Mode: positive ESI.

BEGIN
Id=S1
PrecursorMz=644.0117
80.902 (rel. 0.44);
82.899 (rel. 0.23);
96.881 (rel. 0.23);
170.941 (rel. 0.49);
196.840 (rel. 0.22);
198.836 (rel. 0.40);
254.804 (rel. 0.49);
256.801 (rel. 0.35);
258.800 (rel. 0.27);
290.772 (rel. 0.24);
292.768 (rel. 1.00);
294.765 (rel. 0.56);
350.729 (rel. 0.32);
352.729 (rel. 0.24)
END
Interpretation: Reads as inorganic or metal-containing ion. Estimated probability 0.65. Retention 0.2 min.

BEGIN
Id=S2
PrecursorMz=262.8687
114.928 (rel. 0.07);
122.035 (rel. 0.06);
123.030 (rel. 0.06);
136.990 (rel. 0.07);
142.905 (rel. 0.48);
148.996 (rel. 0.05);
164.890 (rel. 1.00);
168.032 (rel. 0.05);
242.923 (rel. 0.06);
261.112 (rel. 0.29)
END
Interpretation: Reads as inorganic or metal-containing ion. Estimated probability 0.80. Retention 0.4 min.

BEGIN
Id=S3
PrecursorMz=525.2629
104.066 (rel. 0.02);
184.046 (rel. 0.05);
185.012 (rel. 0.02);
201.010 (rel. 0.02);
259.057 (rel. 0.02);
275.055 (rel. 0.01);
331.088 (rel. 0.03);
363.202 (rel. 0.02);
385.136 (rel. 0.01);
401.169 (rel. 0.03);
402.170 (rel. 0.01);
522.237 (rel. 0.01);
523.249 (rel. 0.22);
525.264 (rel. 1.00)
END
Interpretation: Tentative formulas, best first: C26H41N2O7S+ (68% of fragment height). Retention 2.9 min.

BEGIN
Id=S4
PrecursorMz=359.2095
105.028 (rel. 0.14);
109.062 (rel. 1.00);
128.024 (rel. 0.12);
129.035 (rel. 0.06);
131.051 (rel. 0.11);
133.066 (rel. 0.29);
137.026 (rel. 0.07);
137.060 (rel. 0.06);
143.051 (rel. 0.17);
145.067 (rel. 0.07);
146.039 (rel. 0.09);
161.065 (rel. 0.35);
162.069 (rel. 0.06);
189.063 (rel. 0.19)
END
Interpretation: By mass alone: 137.060 C8H9O2+. Retention 3.1 min.

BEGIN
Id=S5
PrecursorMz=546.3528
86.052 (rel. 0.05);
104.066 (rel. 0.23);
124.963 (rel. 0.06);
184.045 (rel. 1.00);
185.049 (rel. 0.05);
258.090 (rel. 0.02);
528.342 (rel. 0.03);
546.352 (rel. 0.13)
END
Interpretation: Tentative formulas, best first: C26H54NNaO7P+ (66% of fragment height). Retention 3.4 min.

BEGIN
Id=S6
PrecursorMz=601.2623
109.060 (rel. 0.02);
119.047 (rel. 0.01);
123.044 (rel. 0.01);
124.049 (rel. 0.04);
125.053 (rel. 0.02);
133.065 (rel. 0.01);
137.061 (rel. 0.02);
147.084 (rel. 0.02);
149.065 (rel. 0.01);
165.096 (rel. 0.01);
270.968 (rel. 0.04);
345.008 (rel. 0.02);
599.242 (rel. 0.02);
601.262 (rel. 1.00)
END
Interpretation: By mass alone: 123.044 C7H7O2+. Retention 4.8 min.

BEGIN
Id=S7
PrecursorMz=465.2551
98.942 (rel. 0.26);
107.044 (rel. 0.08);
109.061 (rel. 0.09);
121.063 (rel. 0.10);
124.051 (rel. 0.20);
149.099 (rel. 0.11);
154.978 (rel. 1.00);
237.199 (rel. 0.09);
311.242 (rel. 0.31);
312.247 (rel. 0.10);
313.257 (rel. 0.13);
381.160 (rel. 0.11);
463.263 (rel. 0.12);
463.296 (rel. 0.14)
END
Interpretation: Unknown. Retention 4.9 min.

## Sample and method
Species: Pseudo-nitzschia multistriata
Acquired on: impact HD
Material: cells (endometabolome)
Data set: Pseudo-nitzschia multistriata
Tags: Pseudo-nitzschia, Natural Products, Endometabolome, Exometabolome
